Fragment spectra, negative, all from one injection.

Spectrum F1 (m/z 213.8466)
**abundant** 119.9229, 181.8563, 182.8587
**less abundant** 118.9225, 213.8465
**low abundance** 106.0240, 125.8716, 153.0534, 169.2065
Reads as inorganic or metal-containing ion. Confidence 0.80. The spectrum may be mixed. Observed at 31.5 min. Collision energy 21.5.

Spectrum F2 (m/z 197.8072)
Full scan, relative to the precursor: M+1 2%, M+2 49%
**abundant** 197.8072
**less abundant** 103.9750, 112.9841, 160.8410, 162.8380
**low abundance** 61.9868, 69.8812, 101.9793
Reads as inorganic or metal-containing ion. Confidence 0.80. Observed at 31.5 min. Collision energy 21.5.

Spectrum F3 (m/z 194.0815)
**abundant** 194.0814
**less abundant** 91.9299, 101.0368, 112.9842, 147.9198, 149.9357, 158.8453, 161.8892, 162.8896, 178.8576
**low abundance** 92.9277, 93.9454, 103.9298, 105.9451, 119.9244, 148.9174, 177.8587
Reads as inorganic or metal-containing ion. A better scan would help confirm this. Confidence 0.78. The spectrum may be mixed. Observed at 31.5 min. Collision energy 21.5.

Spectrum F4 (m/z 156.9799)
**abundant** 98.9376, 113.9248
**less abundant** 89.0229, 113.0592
Reads as inorganic or metal-containing ion. Confidence 0.80. Observed at 31.5 min. Collision energy 21.5.

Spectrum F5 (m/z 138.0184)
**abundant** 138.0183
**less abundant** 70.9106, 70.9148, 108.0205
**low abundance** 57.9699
Reads as inorganic or metal-containing ion. A better scan would help confirm this. Confidence 0.78. Observed at 31.5 min. Collision energy 21.5.

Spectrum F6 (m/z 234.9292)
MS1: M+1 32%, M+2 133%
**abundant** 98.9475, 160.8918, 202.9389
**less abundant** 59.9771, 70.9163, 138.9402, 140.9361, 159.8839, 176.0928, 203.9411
Reads as inorganic or metal-containing ion. Confidence 0.80. Observed at 31.6 min. Collision energy 21.5.

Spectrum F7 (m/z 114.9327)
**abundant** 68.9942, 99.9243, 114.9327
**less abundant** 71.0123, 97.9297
Reads as inorganic or metal-containing ion. A better scan would help confirm this. Confidence 0.78. The spectrum may be mixed. Observed at 31.6 min. Collision energy 21.5.

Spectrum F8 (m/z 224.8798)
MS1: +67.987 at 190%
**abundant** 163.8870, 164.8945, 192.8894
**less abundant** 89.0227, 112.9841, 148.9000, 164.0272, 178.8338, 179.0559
Reads as inorganic or metal-containing ion. Confidence 0.80. Observed at 31.6 min. Collision energy 21.5.

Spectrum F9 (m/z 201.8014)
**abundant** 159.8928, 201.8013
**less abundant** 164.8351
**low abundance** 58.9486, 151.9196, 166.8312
Reads as inorganic or metal-containing ion. A better scan would help confirm this. Confidence 0.78. Observed at 31.6 min. Collision energy 21.5.

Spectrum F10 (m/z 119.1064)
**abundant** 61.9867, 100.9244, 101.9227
Reads as inorganic or metal-containing ion. A better scan would help confirm this. Confidence 0.78. The spectrum may be mixed. Observed at 31.6 min. Collision energy 21.5.

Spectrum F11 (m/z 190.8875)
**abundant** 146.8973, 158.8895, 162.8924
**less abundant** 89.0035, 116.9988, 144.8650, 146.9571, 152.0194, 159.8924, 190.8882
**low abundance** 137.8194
Reads as inorganic or metal-containing ion. Confidence 0.80. The spectrum may be mixed. Observed at 31.6 min. Collision energy 21.5.

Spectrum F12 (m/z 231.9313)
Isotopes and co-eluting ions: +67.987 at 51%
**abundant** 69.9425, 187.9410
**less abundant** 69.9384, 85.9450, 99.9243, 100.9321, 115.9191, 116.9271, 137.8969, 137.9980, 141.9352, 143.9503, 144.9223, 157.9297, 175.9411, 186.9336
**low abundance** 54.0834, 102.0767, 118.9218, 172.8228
Reads as inorganic or metal-containing ion. Confidence 0.80. Observed at 31.6 min. Collision energy 21.5.

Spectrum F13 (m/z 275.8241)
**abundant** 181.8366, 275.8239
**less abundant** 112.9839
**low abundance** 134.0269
Reads as inorganic or metal-containing ion. A better scan would help confirm this. Confidence 0.78. Observed at 31.6 min. Collision energy 21.5.

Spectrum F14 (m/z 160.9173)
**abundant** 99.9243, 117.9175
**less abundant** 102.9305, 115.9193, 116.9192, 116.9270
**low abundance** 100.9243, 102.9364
Reads as inorganic or metal-containing ion. Confidence 0.80. The spectrum may be mixed. Observed at 31.6 min. Collision energy 21.5.

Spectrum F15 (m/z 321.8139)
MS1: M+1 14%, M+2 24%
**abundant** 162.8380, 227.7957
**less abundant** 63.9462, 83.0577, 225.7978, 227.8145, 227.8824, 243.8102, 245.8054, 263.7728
Reads as inorganic or metal-containing ion. Confidence 0.80. Observed at 31.6 min. Collision energy 21.5.

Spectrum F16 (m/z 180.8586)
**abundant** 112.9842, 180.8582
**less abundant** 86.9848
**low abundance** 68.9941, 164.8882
Reads as inorganic or metal-containing ion. Confidence 0.80. The spectrum may be mixed. Observed at 31.6 min. Collision energy 21.5.

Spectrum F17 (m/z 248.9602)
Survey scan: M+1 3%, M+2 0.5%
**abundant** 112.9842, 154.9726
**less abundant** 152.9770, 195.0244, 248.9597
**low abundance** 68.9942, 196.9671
Reads as inorganic or metal-containing ion. Confidence 0.80. Observed at 31.6 min. Collision energy 21.5.

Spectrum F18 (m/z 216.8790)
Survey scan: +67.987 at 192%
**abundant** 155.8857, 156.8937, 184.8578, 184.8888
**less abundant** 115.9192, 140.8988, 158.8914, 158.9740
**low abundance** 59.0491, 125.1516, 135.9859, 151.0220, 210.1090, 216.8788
Reads as inorganic or metal-containing ion. Confidence 0.80. Observed at 31.6 min. Collision energy 21.5.

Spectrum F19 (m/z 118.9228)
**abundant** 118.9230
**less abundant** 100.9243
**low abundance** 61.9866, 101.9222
Reads as inorganic or metal-containing ion. A better scan would help confirm this. Confidence 0.78. The spectrum may be mixed. Observed at 31.6 min. Collision energy 21.5.

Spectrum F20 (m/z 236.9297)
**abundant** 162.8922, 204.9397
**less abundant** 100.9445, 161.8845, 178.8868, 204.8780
Reads as inorganic or metal-containing ion. Confidence 0.80. Observed at 31.6 min. Collision energy 21.5.

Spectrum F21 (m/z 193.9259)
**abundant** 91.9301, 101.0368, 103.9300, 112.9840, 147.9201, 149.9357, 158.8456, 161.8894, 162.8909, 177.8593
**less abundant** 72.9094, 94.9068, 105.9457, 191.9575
Reads as inorganic or metal-containing ion. Confidence 0.80. The spectrum may be mixed. Observed at 31.6 min. Collision energy 21.5.

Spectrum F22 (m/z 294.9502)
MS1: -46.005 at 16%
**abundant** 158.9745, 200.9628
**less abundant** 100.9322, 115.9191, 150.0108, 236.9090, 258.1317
Reads as inorganic or metal-containing ion. Confidence 0.80. Observed at 31.6 min. Collision energy 21.5.

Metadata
Species: Solanum lycopersicum
Mass spectrometer: Thermo Q Exactive Plus Orbitrap
Study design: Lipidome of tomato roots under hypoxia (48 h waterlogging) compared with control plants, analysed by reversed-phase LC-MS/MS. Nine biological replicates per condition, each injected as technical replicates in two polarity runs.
Sample metadata: extract: isopropanol/chloroform/methanol lipid extraction; material: roots; treatment: control (no waterlogging); strain: Moneymaker; method: C30 reversed phase, negative mode
Dataset: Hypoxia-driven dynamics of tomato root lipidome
